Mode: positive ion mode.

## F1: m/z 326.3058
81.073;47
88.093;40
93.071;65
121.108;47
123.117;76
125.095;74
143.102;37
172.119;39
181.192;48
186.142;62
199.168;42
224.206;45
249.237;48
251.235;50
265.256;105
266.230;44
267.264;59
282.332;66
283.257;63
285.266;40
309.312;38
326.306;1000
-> Ion formula C20H40NO2+; adduct and structure open. Elutes at 457 s.

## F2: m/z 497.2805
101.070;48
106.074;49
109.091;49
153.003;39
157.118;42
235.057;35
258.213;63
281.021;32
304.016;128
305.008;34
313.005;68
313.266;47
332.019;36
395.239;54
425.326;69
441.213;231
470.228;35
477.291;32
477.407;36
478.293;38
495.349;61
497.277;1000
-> Ion formula C28H43NaO4P+; adduct and structure open. This ion alone may not settle the call. Elutes at 458 s.

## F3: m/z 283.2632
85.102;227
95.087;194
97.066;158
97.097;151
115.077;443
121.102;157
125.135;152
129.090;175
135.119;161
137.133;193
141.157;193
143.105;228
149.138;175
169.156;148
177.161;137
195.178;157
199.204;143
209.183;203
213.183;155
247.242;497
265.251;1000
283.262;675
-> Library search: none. No formula scored well. Mass differences fit H2O to 265.251, 2 H2O to 247.242. Low-mass fragments fit 137.133 C10H17+, 85.102 C6H13+. Elutes at 459 s.

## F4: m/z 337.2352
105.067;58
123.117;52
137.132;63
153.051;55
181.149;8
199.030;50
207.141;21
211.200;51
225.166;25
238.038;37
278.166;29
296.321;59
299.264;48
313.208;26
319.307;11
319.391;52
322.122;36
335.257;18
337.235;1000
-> Tentative composition C18H34NaO4+. Elutes at 459 s.

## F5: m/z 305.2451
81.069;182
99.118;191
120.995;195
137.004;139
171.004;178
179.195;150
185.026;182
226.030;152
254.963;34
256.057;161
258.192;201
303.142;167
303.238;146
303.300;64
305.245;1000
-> Ion formula C18H34NaO2+; adduct and structure open. This ion alone may not settle the call. Elutes at 459 s.

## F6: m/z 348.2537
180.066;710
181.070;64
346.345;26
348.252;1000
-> Tentative composition C21H34NO3+. This scan alone may not settle the call. Estimated probability 0.90. Elutes at 460 s.
Peaks: 180.066 = C9H10NO3+ (C12H24 lost) | 348.252 = C21H34NO3+ precursor

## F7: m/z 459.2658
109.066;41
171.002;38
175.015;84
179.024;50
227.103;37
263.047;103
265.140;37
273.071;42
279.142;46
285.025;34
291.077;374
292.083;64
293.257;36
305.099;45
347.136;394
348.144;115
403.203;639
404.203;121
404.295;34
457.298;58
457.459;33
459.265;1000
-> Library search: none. No formula scored well. Mass differences fit C4H8 to 403.203. Low-mass fragments fit 109.066 C7H9O+. Elutes at 462 s.

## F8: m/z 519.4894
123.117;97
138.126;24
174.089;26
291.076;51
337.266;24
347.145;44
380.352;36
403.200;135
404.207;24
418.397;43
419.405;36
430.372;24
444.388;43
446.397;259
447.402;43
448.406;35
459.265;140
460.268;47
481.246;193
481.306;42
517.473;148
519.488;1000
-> Tentative composition C33H63N2O2+. This scan alone may not settle the call. Elutes at 463 s.

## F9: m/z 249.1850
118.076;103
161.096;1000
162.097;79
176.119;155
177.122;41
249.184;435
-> C16H25O2+; most likely C16H24O2 as [M+H]+. No structure assigned. Estimated probability 0.76. Elutes at 464 s.
Peaks: 118.076 = C9H10+• | 161.096 = C11H13O+ (C5H12O lost) | 176.119 = C12H16O+• | 249.184 = C16H25O2+ precursor

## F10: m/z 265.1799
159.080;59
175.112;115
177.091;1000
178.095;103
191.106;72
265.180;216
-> C16H25O3+; most likely C16H24O3 as [M+H]+. No structure assigned. Estimated probability 0.72. Elutes at 464 s.
Peaks: 175.112 = C12H15O+ (C4H10O2 lost) | 177.091 = C11H13O2+ (C5H12O lost) | 191.106 = C12H15O2+ (C4H10O lost) | 265.180 = C16H25O3+ precursor

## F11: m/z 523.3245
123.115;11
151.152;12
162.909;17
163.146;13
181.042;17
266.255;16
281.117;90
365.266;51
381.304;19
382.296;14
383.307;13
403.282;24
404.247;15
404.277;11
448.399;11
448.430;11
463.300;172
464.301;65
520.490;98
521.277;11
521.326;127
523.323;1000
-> Ion formula C27H48NaO8+; adduct and structure open. This scan alone may not settle the call. Elutes at 465 s.

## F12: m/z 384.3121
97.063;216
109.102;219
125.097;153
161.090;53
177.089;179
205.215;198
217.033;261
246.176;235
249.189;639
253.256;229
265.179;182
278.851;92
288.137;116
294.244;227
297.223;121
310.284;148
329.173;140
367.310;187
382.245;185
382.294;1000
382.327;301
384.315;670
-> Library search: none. No formula scored well. Low-mass fragments fit 125.097 C8H13O+, 109.102 C8H13+. Elutes at 465 s.

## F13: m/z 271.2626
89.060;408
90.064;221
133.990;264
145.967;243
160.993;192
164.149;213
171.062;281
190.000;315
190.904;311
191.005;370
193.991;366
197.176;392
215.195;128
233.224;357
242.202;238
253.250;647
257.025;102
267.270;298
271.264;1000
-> Tentative composition C17H35O2+. This scan alone may not settle the call. Some main peaks are unassigned, so the spectrum may be mixed. Elutes at 465 s.

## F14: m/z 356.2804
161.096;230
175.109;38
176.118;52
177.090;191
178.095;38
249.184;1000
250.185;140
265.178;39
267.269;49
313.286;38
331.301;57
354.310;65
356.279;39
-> C20H38NO4+; most likely C20H34O4 as [M+NH4]+. No structure assigned. Some main peaks are unassigned, so the spectrum may be mixed. Elutes at 466 s.

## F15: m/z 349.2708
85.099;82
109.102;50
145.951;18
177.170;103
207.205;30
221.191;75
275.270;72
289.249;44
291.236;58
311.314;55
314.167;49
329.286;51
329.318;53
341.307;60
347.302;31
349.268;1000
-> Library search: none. No formula scored well. Mass differences fit C2H4O2 to 289.249, C2H2O3 to 275.270. Low-mass fragments fit 109.102 C8H13+. Elutes at 466 s.

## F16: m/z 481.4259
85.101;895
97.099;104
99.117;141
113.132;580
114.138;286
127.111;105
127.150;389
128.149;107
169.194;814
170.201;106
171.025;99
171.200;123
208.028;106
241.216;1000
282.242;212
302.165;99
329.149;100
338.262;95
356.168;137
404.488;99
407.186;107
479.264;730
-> Ion formula C30H57O4+; adduct and structure open. This scan alone may not settle the call. Estimated probability 0.92. Elutes at 467 s.
Peaks: 85.101 = C6H13+ | 99.117 = C7H15+ | 113.132 = C8H17+ | 127.111 = C8H15O+ | 169.194 = C12H25+ | 241.216 = C15H29O2+

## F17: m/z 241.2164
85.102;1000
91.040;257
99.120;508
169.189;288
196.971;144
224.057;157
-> Tentative composition C15H29O2+. This scan alone may not settle the call. Some main peaks are unassigned, so the spectrum may be mixed. Elutes at 468 s.

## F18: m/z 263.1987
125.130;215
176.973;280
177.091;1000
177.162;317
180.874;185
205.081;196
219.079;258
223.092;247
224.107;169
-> Ion formula C15H28NaO2+; adduct and structure open. This ion alone may not settle the call. Some main peaks are unassigned, so the spectrum may be mixed. Elutes at 469 s.

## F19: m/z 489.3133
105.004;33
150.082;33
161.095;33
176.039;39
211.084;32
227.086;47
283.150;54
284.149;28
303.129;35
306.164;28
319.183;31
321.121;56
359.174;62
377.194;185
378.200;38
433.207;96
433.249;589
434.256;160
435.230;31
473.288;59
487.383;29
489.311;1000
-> Tentative composition C29H46O4P+. Estimated probability 0.54. Elutes at 469 s.
Peaks: 161.095 = C11H13O+ | 227.086 = C18H11+ | 433.249 = C25H38O4P+ (C4H8 lost) | 434.256 = C25H39O4P+• | 489.311 = C29H46O4P+ precursor

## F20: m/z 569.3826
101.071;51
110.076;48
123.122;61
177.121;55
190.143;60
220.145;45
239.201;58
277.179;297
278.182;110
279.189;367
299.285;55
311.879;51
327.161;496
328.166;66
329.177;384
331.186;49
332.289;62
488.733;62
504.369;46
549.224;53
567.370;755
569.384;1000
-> Tentative composition C35H53O6+. This scan alone may not settle the call. Elutes at 469 s.

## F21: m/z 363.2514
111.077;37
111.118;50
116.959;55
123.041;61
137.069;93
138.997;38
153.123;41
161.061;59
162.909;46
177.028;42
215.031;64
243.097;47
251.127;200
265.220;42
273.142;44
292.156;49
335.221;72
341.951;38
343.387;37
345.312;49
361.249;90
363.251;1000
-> Tentative composition C20H36NaO4+. Elutes at 470 s.

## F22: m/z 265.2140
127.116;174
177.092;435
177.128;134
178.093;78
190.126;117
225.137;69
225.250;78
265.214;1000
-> Ion formula C15H30NaO2+; adduct and structure open. This ion alone may not settle the call. Elutes at 471 s.

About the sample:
Species: Homo sapiens
MS platform: maXis
Preparation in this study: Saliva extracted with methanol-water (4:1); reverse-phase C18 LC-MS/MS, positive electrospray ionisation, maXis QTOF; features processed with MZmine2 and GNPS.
Sample metadata: clinical group: healthy, caries free; material: saliva; dentition stage: Primary; extract: methanol-water (4:1); method: C18 reverse phase, ESI positive, maXis
Study: Children Saliva
Keywords: Saliva Childhood Caries Health
Accession: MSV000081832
